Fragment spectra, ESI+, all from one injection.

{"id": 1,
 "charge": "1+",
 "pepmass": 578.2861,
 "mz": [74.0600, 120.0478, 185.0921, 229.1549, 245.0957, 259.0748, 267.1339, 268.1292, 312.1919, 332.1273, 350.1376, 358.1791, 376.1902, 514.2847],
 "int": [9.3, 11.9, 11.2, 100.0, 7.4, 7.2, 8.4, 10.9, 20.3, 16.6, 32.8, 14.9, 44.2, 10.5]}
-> Tentative composition C24H44N5O9S+. Estimated probability 0.59. Observed at 2.9 min.
Peak formulas, by exact mass: 376.1902 C16H30N3O5S+; 358.1791 C16H28N3O4S+; 350.1376 C13H24N3O6S+; 332.1273 C13H22N3O5S+; 312.1919 C15H26N3O4+; 268.1292 C12H18N3O4+; 267.1339 C13H19N2O4+; 229.1549 C11H21N2O3+; 185.0921 C8H13N2O3+; 120.0478 C4H10NOS+; 74.0600 C3H8NO+

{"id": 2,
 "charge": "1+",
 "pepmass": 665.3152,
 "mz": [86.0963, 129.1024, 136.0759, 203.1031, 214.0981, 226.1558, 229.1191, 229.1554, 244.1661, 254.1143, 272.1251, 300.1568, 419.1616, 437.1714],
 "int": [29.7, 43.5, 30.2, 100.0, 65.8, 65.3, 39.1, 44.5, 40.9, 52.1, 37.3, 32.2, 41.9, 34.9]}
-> Likely formula C30H44N6O11 ([M+H]+, ion C30H45N6O11+). Likely class: Polypeptides. A better scan would help confirm this. Estimated probability 0.90. Observed at 2.9 min.
Peak formulas, by exact mass: 272.1251 C11H18N3O5+; 254.1143 C11H16N3O4+; 244.1661 C11H22N3O3+; 229.1554 C11H21N2O3+; 226.1558 C11H20N3O2+; 214.0981 C12H12N3O+; 203.1031 C8H15N2O4+; 136.0759 C8H10NO+; 129.1024 C6H13N2O+; 86.0963 C5H12N+
Ranked candidates for C30H44N6O11 [M+H]+: 0.14 CC(C)CC(N)C(=O)NC(CC(=O)O)C(=O)NC(C)C(=O)NC(Cc1ccc(O)cc1)C(=O)N1CCCC1C(=O)NC(CO)C(=O)O (in silico); 0.86 none of these

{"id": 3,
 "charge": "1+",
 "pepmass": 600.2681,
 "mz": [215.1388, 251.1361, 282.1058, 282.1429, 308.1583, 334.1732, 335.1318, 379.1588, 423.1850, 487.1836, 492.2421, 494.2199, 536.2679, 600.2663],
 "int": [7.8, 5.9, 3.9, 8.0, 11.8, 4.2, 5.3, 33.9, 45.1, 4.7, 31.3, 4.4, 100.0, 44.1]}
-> Likely formula C24H43N5O9S ([M+Na]+, ion C24H43N5NaO9S+). Another ion of the same compound would help confirm this. Estimated probability 0.86. Observed at 2.9 min.
Peak formulas, by exact mass: 600.2663 precursor; 536.2679 C23H39N5NaO8+ loss of CH4OS; 492.2421 C21H35N5NaO7+ loss of C3H8O2S; 487.1836 C18H32N4NaO8S+ loss of C6H11NO; 308.1583 C13H23N3NaO4+; 282.1429 C11H21N3NaO4+; 215.1388 C10H19N2O3+

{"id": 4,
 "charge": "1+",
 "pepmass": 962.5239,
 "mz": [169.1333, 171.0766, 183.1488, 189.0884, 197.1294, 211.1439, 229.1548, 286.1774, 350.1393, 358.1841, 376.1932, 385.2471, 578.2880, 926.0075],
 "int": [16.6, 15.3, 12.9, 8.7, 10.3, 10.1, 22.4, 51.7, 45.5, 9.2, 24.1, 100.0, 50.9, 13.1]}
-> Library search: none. Formula: undetermined. Small ions: 171.0766 C7H11N2O3+. Observed at 2.9 min.

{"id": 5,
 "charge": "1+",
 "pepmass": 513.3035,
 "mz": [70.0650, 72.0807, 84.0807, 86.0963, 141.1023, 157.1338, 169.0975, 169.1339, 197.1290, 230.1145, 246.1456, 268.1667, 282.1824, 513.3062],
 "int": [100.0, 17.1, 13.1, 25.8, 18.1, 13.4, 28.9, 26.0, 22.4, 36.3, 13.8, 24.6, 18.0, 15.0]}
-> Tentative composition C23H41N6O7+. Estimated probability 0.56. Observed at 2.9 min.
Peak formulas, by exact mass: 513.3062 precursor; 268.1667 C13H22N3O3+; 246.1456 C10H20N3O4+; 230.1145 C9H16N3O4+; 197.1290 C10H17N2O2+; 169.1339 C9H17N2O+; 169.0975 C8H13N2O2+; 157.1338 C8H17N2O+; 141.1023 C7H13N2O+; 86.0963 C5H12N+; 84.0807 C5H10N+; 72.0807 C4H10N+; 70.0650 C4H8N+

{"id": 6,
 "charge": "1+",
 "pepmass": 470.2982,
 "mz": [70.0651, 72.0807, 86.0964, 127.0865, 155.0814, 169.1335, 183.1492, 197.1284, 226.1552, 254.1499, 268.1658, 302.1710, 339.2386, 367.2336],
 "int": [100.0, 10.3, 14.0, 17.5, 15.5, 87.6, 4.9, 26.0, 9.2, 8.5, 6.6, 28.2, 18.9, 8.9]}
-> Tentative composition C22H40N5O6+. Estimated probability 0.72. Observed at 3.0 min.
Peak formulas, by exact mass: 367.2336 C18H31N4O4+ loss of C4H9NO2; 339.2386 C17H31N4O3+ loss of C5H9NO3; 302.1710 C13H24N3O5+ loss of C9H16N2O; 268.1658 C13H22N3O3+; 254.1499 C12H20N3O3+; 226.1552 C11H20N3O2+; 197.1284 C10H17N2O2+; 183.1492 C10H19N2O+; 169.1335 C9H17N2O+; 155.0814 C7H11N2O2+; 127.0865 C6H11N2O+; 86.0964 C5H12N+; 72.0807 C4H10N+; 70.0651 C4H8N+

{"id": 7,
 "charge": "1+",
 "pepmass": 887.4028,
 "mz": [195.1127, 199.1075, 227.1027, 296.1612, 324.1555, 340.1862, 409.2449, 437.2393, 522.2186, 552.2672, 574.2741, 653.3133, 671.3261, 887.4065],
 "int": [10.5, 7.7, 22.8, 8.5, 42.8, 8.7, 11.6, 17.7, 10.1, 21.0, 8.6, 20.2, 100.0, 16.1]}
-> Likely formula C37H58N8O17 ([M+H]+, ion C37H59N8O17+). Estimated probability 0.71. Observed at 2.9 min.
Peak formulas, by exact mass: 887.4065 precursor; 340.1862 C16H26N3O5+; 227.1027 C10H15N2O4+; 199.1075 C9H15N2O3+; 195.1127 C10H15N2O2+

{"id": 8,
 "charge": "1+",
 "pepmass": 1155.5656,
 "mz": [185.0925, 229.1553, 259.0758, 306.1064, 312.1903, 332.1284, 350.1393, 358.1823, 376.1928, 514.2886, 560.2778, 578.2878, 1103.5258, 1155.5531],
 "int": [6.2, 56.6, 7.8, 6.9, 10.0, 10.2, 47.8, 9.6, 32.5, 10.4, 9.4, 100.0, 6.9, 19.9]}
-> Likely formula C24H43N5O9S ([2M+H]+, ion C48H87N10O18S2+). Another ion of the same compound would help confirm this. Estimated probability 0.81. Observed at 2.9 min.
Peak formulas, by exact mass: 1155.5531 precursor; 229.1553 C11H21N2O3+

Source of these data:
Source: Escherichia coli
Acquired on: Orbitrap ID-X
Study design: Lasso peptide biosynthetic gene clusters were expressed in heterologous hosts (Burkholderia, Escherichia coli, Streptomyces coelicolor). Cultures were grown in different media and extracted with several methods, with empty-vector strains as controls.
Method: Orbitrap ID-X LC-MS/MS
Extract: XAD resin
Data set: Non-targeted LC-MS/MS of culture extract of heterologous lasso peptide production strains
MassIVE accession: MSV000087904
